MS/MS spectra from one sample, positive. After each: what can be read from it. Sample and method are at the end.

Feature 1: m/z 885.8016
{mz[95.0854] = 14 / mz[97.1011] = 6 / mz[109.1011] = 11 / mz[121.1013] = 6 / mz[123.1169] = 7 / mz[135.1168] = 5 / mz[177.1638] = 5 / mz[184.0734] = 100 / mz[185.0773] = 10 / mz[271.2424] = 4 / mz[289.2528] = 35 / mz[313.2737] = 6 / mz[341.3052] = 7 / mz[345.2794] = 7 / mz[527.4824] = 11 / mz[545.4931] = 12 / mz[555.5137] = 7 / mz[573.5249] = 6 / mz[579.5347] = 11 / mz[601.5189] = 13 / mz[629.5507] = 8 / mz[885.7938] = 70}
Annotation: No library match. Formula: undetermined. By mass alone: 135.1168 C10H15+, 123.1169 C9H15+, 121.1013 C9H13+, 109.1011 C8H13+, 97.1011 C7H13+, 95.0854 C7H11+. Retention time: 4293 s.

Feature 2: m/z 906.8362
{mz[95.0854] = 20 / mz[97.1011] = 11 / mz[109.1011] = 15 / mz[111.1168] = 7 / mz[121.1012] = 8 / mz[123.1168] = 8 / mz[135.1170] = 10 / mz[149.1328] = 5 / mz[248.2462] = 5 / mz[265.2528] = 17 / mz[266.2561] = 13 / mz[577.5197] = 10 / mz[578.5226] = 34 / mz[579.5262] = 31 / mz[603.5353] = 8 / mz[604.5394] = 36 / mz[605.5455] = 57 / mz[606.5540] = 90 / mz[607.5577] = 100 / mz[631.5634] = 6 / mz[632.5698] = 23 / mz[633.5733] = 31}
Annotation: The ion is C57H110NO6+. The selected precursor is its M+2 isotope peak. Retention time: 4311 s.

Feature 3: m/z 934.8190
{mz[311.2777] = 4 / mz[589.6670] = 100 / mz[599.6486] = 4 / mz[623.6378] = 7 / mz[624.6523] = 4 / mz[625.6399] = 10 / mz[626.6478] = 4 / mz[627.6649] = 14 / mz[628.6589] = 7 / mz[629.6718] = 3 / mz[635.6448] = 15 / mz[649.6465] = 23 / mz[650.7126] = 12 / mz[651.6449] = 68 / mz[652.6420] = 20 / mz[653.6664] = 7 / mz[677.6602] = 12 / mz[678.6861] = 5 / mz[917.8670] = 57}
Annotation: Tentative composition C61H108NO5+. Retention time: 4290 s.
Peaks:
  m/z 589.6670 C42H85+
  m/z 599.6486 C43H83+
  m/z 651.6449 C46H83O+
  m/z 652.6420 C45H82NO+
  m/z 677.6602 C48H85O+

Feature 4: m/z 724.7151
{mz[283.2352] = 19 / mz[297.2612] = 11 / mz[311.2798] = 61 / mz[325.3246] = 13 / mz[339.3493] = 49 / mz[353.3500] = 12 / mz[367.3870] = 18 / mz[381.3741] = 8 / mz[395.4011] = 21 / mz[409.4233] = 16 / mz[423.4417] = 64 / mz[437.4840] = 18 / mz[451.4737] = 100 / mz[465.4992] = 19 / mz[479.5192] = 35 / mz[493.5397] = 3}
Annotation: Tentative composition C46H94NO4+. Retention time: 4309 s.

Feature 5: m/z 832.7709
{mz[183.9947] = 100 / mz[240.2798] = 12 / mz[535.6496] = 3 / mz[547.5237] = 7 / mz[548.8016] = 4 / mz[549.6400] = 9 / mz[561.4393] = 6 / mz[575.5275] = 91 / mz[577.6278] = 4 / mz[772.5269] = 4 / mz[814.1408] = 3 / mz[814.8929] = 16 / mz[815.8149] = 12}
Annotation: Tentative composition C53H102NO5+. A better scan would help confirm this. Retention time: 4298 s.

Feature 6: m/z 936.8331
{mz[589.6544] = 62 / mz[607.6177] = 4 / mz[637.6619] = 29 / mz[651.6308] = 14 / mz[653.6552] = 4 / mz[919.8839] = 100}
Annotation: Tentative composition C61H110NO5+. A better scan would help confirm this. Retention time: 4302 s.

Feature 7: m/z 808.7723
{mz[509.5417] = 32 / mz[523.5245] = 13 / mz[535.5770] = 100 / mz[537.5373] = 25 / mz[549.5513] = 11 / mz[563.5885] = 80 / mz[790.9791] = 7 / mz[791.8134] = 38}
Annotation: Tentative composition C51H102NO5+. A better scan would help confirm this. Retention time: 4301 s.

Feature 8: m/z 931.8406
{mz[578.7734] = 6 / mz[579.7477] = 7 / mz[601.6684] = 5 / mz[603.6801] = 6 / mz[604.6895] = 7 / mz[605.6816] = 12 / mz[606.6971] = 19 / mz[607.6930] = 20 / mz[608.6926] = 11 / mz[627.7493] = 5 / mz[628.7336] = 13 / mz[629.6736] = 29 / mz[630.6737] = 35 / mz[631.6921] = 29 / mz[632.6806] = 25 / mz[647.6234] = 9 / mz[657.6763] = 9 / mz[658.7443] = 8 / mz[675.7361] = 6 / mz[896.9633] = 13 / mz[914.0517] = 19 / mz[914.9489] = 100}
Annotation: Tentative composition C58H111N2O6+. Another ion of the same compound would help confirm this. Retention time: 4294 s.

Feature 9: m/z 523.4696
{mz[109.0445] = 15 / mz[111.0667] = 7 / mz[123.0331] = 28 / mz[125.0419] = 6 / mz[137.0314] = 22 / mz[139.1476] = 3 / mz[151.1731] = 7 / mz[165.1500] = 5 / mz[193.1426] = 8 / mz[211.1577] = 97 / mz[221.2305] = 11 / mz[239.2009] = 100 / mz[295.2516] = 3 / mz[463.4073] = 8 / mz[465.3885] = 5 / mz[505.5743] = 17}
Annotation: The ion is C33H63O4+. A better scan would help confirm this. Retention time: 4306 s.

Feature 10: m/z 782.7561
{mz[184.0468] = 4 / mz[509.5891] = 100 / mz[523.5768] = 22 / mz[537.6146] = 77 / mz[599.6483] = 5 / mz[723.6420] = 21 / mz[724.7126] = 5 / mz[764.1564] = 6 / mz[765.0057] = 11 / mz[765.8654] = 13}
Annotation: The ion is C49H100NO5+. A better scan would help confirm this. Retention time: 4302 s.

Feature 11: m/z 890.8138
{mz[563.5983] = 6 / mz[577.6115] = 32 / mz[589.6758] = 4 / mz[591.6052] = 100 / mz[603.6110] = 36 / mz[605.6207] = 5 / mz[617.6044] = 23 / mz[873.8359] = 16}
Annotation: Tentative composition C56H108NO6+. Retention time: 4289 s.

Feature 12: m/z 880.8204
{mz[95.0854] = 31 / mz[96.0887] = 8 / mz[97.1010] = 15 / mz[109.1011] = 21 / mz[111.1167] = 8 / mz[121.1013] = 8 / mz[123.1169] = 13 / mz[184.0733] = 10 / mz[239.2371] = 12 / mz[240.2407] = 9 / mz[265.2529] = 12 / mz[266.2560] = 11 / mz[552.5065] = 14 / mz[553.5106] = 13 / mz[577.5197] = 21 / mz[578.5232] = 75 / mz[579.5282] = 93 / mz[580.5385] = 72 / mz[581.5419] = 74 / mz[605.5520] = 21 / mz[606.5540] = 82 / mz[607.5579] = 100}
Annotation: Tentative composition C55H108NO6+. The selected precursor is its M+2 isotope peak. Retention time: 4308 s.

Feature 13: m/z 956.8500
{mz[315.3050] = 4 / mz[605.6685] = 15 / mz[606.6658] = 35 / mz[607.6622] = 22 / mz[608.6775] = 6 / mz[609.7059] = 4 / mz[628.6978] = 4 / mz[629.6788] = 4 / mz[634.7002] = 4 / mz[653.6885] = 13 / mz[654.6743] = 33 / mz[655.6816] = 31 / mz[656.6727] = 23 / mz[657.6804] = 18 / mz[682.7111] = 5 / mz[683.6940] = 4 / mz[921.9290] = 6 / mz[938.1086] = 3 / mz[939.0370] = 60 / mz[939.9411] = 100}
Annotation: Tentative composition C61H112NO6+. The selected precursor is its M+2 isotope peak. Retention time: 4307 s.

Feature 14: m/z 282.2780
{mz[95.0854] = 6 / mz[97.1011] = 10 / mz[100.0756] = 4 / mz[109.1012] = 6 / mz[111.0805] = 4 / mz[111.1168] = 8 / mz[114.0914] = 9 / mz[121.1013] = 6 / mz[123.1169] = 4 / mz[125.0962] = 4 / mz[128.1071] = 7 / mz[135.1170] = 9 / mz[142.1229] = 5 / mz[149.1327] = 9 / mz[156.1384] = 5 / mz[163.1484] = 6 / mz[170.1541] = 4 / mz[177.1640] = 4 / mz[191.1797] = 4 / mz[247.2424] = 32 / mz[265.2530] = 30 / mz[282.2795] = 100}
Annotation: Tentatively the lipid FA 18:1 amide (C18H35NO, [M+H]+). Retention time: 4283 s.
Peaks:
  m/z 95.0854 C7H11+ (loss of C11H25NO)
  m/z 97.1011 C7H13+ (loss of C11H23NO)
  m/z 100.0756 C5H10NO+ (loss of C13H26)
  m/z 109.1012 C8H13+ (loss of C10H23NO)
  m/z 111.0805 C7H11O+ (loss of C11H25N)
  m/z 111.1168 C8H15+ (loss of C10H21NO)
  m/z 114.0914 C6H12NO+ (loss of C12H24)
  m/z 121.1013 C9H13+ (loss of C9H23NO)
  m/z 123.1169 C9H15+ (loss of C9H21NO)
  m/z 125.0962 C8H13O+ (loss of C10H23N)
  m/z 128.1071 C7H14NO+ (loss of C11H22)
  m/z 135.1170 C10H15+ (loss of C8H21NO)
  m/z 142.1229 C8H16NO+ (loss of C10H20)
  m/z 149.1327 C11H17+ (loss of C7H19NO)
  m/z 156.1384 C9H18NO+ (loss of C9H18)
  m/z 170.1541 C10H20NO+ (loss of C8H16)
  m/z 247.2424 C18H31+ (loss of H2O + NH3)
  m/z 265.2530 C18H33O+ (loss of NH3)
  m/z 282.2795 C18H36NO+ precursor

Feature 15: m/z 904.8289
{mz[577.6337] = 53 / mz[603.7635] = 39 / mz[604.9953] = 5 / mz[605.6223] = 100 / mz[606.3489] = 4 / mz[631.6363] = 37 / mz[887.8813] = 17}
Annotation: Ion C57H110NO6+, likely [M+NH4]+ of C57H106O6; structure open. Retention time: 4308 s.

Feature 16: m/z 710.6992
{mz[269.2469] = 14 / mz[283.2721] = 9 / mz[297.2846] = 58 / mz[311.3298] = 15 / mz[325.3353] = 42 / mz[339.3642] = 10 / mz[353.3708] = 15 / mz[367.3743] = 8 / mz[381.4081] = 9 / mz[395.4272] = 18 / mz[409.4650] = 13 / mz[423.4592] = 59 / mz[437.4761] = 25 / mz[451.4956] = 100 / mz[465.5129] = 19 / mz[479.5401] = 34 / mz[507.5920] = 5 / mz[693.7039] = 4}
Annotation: Tentative composition C45H92NO4+. Retention time: 4287 s.

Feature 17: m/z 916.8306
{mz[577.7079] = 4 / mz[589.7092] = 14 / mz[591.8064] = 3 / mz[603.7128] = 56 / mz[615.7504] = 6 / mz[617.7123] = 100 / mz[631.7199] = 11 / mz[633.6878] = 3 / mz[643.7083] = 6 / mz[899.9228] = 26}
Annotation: Tentative composition C58H110NO6+. A better scan would help confirm this. Retention time: 4301 s.

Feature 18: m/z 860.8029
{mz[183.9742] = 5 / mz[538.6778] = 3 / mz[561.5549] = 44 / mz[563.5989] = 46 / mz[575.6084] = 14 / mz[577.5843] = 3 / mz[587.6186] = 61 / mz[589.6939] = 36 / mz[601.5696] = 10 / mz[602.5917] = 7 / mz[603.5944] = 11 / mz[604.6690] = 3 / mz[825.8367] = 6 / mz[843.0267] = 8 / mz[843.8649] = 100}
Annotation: Tentative composition C55H106NO5+. A better scan would help confirm this. Retention time: 4309 s.

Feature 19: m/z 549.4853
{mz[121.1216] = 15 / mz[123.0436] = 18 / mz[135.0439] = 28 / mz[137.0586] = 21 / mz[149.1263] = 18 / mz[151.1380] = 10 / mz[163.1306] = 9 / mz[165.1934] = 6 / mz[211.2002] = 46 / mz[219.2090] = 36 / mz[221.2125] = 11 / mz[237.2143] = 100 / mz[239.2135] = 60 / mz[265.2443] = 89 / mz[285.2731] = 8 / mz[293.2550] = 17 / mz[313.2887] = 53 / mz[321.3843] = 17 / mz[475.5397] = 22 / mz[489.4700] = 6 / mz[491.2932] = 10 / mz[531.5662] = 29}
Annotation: The ion is C35H65O4+. A better scan would help confirm this. Some main peaks are unassigned, so the spectrum may be mixed. Retention time: 4306 s.

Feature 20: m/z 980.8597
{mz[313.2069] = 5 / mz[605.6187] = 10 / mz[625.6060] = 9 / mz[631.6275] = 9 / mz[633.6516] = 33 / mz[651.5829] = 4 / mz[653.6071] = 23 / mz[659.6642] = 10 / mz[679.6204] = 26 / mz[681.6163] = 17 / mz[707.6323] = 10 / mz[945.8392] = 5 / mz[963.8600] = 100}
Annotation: Tentative composition C63H114NO6+. Retention time: 4310 s.
Peaks:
  m/z 653.6071 C41H81O5+
  m/z 681.6163 C46H81O3+
  m/z 707.6323 C48H83O3+
  m/z 963.8600 C63H113NO5+•

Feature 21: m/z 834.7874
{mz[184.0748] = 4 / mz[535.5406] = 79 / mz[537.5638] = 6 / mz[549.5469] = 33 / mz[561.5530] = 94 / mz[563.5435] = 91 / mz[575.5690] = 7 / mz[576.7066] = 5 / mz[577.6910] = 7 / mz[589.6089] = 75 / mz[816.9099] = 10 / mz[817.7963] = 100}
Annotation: Tentative composition C53H104NO5+. Retention time: 4301 s.

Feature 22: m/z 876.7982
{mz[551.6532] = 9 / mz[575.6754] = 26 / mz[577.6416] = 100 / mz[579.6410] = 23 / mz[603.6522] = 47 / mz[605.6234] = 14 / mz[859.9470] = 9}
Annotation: The ion is C55H106NO6+. A better scan would help confirm this. Retention time: 4292 s.

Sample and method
Source: Homo sapiens
MS platform: LTQ Orbitrap Velos
Run details: method: lipidomics, positive mode; time: 3 hours; treatment: MERS-CoV delta4b mutant infection; material: Calu-3 2B4 cells
Dataset: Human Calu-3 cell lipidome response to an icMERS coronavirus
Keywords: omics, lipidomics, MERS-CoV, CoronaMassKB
